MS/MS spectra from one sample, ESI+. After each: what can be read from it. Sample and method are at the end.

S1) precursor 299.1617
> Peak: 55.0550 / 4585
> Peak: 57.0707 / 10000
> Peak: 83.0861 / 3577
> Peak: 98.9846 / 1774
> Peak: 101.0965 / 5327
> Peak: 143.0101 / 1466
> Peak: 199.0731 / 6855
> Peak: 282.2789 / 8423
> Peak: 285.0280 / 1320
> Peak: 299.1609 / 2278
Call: Assigned ions: 199.0731 C6H16O5P+, 101.0965 C6H13O+, 98.9846 H4O4P+, 83.0861 C6H11+, 57.0707 C4H9+, 55.0550 C4H7+. Likely Bis(2-butoxyethyl) hydrogen phosphate, CCCCOCCOP(=O)(O)OCCOCCCC (C12H27O6P, [M+H]+). Likely class: Organic phosphoric acids and derivatives. Estimated probability 0.82. Retention time: 2.6 min.
Structure candidates for C12H27O6P [M+H]+, most likely first: Bis(2-butoxyethyl) hydrogen phosphate, CCCCOCCOP(=O)(O)OCCOCCCC 82% | bis[2-(2-methylpropoxy)ethyl] hydrogen phosphate, CC(C)COCCOP(=O)(O)OCCOCC(C)C 5% | none of these 13%

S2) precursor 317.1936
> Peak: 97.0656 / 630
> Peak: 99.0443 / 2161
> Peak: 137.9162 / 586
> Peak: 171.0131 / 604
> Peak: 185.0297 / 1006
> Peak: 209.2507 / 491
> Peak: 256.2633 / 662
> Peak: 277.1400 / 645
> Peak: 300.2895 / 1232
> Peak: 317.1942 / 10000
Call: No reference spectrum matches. No formula scored well. Low-mass fragments fit 99.0443 C5H7O2+, 97.0656 C6H9O+. Retention time: 2.2 min.

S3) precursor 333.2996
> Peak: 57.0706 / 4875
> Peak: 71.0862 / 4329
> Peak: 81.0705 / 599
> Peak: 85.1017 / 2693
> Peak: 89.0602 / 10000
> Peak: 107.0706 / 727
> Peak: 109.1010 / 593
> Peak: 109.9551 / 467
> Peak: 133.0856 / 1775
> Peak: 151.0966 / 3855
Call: Fragments: 151.0966 C6H15O4+, 85.1017 C6H13+, 71.0862 C5H11+, 57.0706 C4H9+. Tentatively 2-[2-(2-tridecoxyethoxy)ethoxy]ethanol, CCCCCCCCCCCCCOCCOCCOCCO or a related isomer (C19H40O4, [M+H]+). Likely class: Organooxygen compounds. Estimated probability 0.64. Retention time: 2.7 min.
Structure candidates for C19H40O4 [M+H]+, most likely first: 2-[2-(2-tridecoxyethoxy)ethoxy]ethanol, CCCCCCCCCCCCCOCCOCCOCCO 64% | 2-[2-[2-(11-methyldodecoxy)ethoxy]ethoxy]ethanol, CC(C)CCCCCCCCCCOCCOCCOCCO 4% | none of these 32%

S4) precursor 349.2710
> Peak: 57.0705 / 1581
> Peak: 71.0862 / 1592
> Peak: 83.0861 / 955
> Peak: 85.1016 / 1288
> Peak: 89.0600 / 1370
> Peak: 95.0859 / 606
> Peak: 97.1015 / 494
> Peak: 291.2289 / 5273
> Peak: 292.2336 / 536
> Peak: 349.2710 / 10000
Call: Best ion formula, uncertain: C20H38NaO3+. Another ion of the same compound would help confirm this. Estimated probability 0.58. Retention time: 2.6 min.

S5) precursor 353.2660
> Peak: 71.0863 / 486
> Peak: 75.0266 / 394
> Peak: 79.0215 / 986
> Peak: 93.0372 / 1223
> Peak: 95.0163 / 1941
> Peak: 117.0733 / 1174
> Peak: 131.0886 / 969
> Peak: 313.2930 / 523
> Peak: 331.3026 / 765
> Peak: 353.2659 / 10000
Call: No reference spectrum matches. No formula scored well. Retention time: 2.6 min.

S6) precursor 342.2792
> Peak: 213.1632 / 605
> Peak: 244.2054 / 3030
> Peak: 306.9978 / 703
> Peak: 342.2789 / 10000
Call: Best ion formula, uncertain: C23H36NO+. Retention time: 10.4 min.

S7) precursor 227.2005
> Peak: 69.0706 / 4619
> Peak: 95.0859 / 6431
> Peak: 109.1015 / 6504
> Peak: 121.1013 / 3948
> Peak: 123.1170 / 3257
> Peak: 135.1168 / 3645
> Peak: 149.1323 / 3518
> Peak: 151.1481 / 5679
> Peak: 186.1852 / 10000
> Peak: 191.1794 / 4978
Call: Fragments: 109.1015 C8H13+, 95.0859 C7H11+. Composition C14H27O2+; not identified further. Estimated probability 1.00. Retention time: 2.5 min.

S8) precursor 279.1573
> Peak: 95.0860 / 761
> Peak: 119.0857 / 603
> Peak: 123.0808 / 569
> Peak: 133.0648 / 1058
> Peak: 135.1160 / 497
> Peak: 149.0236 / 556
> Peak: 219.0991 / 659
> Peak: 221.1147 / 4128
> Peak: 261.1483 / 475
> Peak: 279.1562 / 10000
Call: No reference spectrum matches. No formula scored well. Precursor loses H2O to 261.1483. Low-mass fragments fit 133.0648 C9H9O+, 123.0808 C8H11O+, 119.0857 C9H11+, 95.0860 C7H11+. Retention time: 2.2 min.

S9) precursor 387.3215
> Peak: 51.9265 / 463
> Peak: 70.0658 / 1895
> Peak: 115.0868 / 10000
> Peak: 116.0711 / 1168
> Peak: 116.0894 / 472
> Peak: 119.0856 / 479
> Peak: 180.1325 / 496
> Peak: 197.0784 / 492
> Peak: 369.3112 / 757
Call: Main product ions: 369.3112 C21H41N2O3+, 119.0856 C9H11+, 116.0711 C5H10NO2+, 115.0868 C5H11N2O+, 70.0658 C4H8N+. Likely 3-hydroxyhexadecanoyl ornithine, CCCCCCCCCCCCCC(O)CC(=O)NC(CCCN)C(=O)O or a close isomer (C21H42N2O4, [M+H]+). Likely class: Carboxylic acids and derivatives. Estimated probability 0.71. Retention time: 10.4 min.
Structure candidates for C21H42N2O4 [M+H]+, most likely first: 3-hydroxyhexadecanoyl ornithine, CCCCCCCCCCCCCC(O)CC(=O)NC(CCCN)C(=O)O 28% | none of these 72%

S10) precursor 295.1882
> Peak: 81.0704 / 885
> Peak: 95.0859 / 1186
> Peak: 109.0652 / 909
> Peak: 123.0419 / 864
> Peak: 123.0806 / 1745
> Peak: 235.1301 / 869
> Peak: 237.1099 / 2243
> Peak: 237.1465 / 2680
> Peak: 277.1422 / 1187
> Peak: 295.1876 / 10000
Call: Best ion formula, uncertain: C15H28NaO4+. Another ion of the same compound would help confirm this. Estimated probability 0.76. Retention time: 2.3 min.

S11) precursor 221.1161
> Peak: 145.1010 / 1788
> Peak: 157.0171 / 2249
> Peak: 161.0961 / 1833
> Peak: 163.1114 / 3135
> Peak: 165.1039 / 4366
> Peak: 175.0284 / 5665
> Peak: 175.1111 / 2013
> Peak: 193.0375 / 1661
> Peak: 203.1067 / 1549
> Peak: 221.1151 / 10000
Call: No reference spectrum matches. No formula scored well. Precursor loses H2O to 203.1067, CH2O2 to 175.1111, C2H4O2 to 161.0961. Low-mass fragments fit 161.0961 C11H13O+, 145.1010 C11H13+. Retention time: 2.1 min.

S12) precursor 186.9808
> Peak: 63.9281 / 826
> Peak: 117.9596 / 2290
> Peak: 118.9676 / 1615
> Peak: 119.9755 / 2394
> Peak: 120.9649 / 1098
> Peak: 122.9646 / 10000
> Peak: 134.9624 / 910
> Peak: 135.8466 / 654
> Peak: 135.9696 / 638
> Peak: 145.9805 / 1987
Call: Reads as inorganic or metal-containing ion. Estimated probability 0.80. Retention time: 6.0 min.

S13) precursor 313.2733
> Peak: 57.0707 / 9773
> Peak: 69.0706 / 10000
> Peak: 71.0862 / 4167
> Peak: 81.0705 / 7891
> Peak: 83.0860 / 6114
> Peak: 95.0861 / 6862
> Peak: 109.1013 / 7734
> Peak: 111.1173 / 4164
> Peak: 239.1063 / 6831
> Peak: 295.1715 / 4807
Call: Assigned ions: 109.1013 C8H13+, 95.0861 C7H11+, 83.0860 C6H11+, 81.0705 C6H9+, 69.0706 C5H9+, 57.0707 C4H9+. Likely formula C19H36O3 ([M+H]+, ion C19H37O3+). Estimated probability 0.84. Retention time: 2.6 min.

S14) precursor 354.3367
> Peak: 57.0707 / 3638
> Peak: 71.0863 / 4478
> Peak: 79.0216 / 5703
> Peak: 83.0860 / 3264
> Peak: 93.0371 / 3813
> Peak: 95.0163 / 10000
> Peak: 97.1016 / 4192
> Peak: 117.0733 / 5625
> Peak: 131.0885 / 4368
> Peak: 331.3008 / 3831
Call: Fragments: 97.1016 C7H13+, 83.0860 C6H11+, 71.0863 C5H11+, 57.0707 C4H9+. Best ion formula, uncertain: C22H44NO2+. Some main peaks are unassigned, so the spectrum may be mixed. Retention time: 2.8 min.

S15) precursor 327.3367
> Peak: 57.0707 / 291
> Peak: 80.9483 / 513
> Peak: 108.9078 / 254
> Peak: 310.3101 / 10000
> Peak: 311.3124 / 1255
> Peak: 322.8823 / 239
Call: Likely formula C20H42N2O ([M+H]+, ion C20H43N2O+). Retention time: 5.9 min.

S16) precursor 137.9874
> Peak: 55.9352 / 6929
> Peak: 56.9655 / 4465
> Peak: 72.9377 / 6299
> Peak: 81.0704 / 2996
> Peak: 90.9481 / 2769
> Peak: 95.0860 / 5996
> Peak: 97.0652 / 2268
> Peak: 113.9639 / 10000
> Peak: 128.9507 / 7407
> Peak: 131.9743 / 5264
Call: Reads as inorganic or metal-containing ion. Estimated probability 0.80. Retention time: 2.3 min.

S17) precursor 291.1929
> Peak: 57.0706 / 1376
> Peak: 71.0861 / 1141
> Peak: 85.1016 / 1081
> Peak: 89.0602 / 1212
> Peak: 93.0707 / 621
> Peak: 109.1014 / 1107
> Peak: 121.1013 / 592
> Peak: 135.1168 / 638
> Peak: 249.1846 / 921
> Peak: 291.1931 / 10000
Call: Best ion formula, uncertain: C16H28NaO3+. Estimated probability 0.82. Retention time: 2.5 min.

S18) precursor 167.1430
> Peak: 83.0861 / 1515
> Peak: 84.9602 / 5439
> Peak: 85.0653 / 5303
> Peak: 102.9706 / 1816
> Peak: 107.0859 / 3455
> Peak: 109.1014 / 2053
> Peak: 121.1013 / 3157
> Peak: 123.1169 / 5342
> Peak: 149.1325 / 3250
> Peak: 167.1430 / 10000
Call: Main product ions: 149.1325 C11H17+, 123.1169 C9H15+, 121.1013 C9H13+, 109.1014 C8H13+, 107.0859 C8H11+, 85.0653 C5H9O+. Composition C11H19O+; not identified further. Possibly formed in the source. Estimated probability 1.00. Retention time: 2.2 min.

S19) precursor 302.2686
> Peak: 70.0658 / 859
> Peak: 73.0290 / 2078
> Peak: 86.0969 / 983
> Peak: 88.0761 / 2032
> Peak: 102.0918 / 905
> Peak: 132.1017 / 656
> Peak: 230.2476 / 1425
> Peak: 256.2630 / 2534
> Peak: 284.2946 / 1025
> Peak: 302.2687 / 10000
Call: Best ion formula, uncertain: C17H36NO3+. This spectrum alone may not be enough to confirm it. Estimated probability 0.76. Retention time: 2.3 min.

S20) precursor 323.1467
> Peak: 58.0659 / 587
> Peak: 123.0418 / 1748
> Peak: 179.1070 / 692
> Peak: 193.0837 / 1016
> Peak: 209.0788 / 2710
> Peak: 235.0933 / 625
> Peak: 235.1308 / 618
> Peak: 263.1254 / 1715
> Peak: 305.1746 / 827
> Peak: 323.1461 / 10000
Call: Best ion formula, uncertain: C15H24NaO6+. Another ion of the same compound would help confirm this. Estimated probability 0.71. Retention time: 2.1 min.

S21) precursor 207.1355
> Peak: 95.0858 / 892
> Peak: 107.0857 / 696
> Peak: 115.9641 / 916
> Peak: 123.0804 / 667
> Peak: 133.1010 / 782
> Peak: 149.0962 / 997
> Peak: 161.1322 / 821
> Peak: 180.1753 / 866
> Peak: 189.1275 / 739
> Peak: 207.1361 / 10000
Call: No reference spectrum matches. No formula scored well. Low-mass fragments fit 149.0962 C10H13O+, 133.1010 C10H13+, 95.0858 C7H11+. Retention time: 2.2 min.

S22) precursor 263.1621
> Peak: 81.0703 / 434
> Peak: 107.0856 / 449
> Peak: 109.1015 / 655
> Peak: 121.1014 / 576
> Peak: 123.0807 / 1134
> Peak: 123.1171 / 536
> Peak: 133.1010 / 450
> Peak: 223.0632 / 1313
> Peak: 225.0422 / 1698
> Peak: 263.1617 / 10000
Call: Reads as siloxane background ion. A better scan would help confirm this. Estimated probability 0.93. Retention time: 2.3 min.

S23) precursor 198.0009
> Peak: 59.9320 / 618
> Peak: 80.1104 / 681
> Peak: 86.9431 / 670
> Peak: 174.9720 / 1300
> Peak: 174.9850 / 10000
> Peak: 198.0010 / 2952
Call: Reads as inorganic or metal-containing ion. Estimated probability 0.65. Retention time: 8.6 min.

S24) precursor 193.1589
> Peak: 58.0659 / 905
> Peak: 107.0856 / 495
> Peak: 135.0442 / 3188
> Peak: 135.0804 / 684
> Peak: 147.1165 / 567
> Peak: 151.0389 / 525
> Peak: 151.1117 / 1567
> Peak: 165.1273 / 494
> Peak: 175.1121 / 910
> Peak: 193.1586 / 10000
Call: Fragment formulas: 151.1117 C10H15O+, 147.1165 C11H15+, 135.0804 C9H11O+, 107.0856 C8H11+. Best ion formula, uncertain: C13H21O+. Retention time: 2.1 min.

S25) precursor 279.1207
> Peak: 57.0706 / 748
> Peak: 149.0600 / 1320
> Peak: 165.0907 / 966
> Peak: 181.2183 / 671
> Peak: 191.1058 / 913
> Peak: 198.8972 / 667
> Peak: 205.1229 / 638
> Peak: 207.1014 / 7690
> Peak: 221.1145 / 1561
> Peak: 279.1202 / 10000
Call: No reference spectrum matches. No formula scored well. Retention time: 2.0 min.

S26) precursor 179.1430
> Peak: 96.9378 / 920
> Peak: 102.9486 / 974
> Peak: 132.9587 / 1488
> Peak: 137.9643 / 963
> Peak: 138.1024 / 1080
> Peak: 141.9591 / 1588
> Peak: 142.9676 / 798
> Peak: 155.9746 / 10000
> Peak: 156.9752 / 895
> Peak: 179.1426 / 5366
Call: Best ion formula, uncertain: C12H19O+. This spectrum alone may not be enough to confirm it. Some main peaks are unassigned, so the spectrum may be mixed. Retention time: 5.8 min.

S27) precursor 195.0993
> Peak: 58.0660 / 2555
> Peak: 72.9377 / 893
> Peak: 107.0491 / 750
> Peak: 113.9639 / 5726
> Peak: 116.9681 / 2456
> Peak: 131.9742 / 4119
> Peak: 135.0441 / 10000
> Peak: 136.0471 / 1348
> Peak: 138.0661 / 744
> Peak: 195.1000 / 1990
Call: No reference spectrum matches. No formula scored well. Low-mass fragments fit 138.0661 C6H8N3O+. Retention time: 9.9 min.

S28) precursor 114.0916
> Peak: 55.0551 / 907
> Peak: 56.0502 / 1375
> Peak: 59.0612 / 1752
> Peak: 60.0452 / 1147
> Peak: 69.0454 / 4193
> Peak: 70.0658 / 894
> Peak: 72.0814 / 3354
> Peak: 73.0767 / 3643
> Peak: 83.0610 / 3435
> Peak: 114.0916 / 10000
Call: Main product ions: 72.0814 C4H10N+, 60.0452 C2H6NO+, 56.0502 C3H6N+. Likely formula C6H11NO ([M+H]+, ion C6H12NO+). Retention time: 5.8 min.

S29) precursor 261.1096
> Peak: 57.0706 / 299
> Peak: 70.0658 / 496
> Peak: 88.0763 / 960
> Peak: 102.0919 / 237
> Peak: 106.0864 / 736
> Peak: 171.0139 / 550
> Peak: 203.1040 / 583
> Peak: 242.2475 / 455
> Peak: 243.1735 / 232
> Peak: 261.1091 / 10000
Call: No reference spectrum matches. No formula scored well. Low-mass fragments fit 106.0864 C4H12NO2+, 102.0919 C5H12NO+, 88.0763 C4H10NO+, 70.0658 C4H8N+. Often a marker: 70.0658 (proline immonium); isomers are possible. Retention time: 2.3 min.

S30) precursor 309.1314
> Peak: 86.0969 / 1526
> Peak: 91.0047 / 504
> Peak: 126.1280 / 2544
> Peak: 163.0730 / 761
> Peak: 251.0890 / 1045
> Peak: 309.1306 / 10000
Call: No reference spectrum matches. No formula scored well. Precursor loses C6H10O4 to 163.0730. Low-mass fragments fit 126.1280 C8H16N+, 86.0969 C5H12N+. Often a marker: 86.0969 (leucine or isoleucine immonium); isomers are possible. Retention time: 2.0 min.

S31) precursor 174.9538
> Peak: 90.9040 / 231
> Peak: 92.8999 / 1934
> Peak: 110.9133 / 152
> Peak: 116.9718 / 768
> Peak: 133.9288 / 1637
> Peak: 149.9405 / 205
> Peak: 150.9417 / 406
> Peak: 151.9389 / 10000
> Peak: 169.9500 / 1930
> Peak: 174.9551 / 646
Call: Reads as inorganic or metal-containing ion. Estimated probability 0.80. Retention time: 6.0 min.

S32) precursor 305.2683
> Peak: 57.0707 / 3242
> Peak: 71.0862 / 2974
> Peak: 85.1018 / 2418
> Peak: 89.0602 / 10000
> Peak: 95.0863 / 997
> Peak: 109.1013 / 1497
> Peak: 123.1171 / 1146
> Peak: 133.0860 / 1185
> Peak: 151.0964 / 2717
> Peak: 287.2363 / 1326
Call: Tentatively 2-[2-(2-undecoxyethoxy)ethoxy]ethanol, CCCCCCCCCCCOCCOCCOCCO or a related isomer (C17H36O4, [M+H]+). Likely class: Organooxygen compounds. Estimated probability 0.60. Retention time: 2.6 min.
Structure candidates for C17H36O4 [M+H]+, most likely first: 2-[2-(2-undecoxyethoxy)ethoxy]ethanol, CCCCCCCCCCCOCCOCCOCCO 60% | none of these 40%

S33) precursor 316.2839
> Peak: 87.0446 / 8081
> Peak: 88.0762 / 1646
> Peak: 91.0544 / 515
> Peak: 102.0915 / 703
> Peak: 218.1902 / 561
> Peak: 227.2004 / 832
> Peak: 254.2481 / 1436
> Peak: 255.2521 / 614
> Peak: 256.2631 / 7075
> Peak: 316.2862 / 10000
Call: Peaks explained: 254.2481 C16H32NO+, 227.2004 C14H27O2+, 218.1902 C15H24N+, 102.0915 C5H12NO+, 88.0762 C4H10NO+, 87.0446 C4H7O2+. Tentatively 2-[dodecyl(2-hydroxyethyl)amino]ethyl acetate, CCCCCCCCCCCCN(CCO)CCOC(C)=O or a related isomer (C18H37NO3, [M+H]+). Estimated probability 0.56. Retention time: 2.4 min.
Structure candidates for C18H37NO3 [M+H]+, most likely first: 2-[dodecyl(2-hydroxyethyl)amino]ethyl acetate, CCCCCCCCCCCCN(CCO)CCOC(C)=O 56% | none of these 44%

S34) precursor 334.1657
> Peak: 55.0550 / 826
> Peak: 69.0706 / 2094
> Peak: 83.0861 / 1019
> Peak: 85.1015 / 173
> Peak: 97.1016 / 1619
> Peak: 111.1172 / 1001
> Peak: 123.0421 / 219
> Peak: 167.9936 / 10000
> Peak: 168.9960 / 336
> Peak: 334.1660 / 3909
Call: Fragment formulas: 167.9936 C7H6NS2+, 111.1172 C8H15+, 97.1016 C7H13+, 83.0861 C6H11+, 69.0706 C5H9+, 55.0550 C4H7+. Likely formula C19H27NS2 ([M+H]+, ion C19H28NS2+). Likely class: Benzothiazoles. Estimated probability 0.84. Retention time: 10.4 min.

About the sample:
Organism listed for the study: Rattus norvegicus
MS platform: Q Exactive
Study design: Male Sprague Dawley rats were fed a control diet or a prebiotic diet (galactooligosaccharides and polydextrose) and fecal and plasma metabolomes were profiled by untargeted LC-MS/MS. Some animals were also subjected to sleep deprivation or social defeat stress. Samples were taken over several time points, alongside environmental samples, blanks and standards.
This injection: method: wash method
Title: ONR Primary - Stool and Plasma
